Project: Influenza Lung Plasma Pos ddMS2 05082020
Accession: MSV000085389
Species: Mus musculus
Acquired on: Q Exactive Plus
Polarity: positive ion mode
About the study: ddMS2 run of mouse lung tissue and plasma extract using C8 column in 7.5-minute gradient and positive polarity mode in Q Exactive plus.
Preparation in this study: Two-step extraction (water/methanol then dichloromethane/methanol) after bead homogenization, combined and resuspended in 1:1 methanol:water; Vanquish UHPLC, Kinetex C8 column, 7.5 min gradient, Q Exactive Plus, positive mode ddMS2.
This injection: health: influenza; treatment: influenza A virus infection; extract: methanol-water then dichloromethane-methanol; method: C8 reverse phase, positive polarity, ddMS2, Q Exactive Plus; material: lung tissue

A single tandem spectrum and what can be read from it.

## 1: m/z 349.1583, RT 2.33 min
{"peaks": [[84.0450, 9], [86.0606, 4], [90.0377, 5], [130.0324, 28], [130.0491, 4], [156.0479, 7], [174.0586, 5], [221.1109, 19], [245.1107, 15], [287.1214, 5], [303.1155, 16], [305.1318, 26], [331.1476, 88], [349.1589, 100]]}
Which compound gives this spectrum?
By mass alone: 86.0606 C4H8NO+, 84.0450 C4H6NO+.
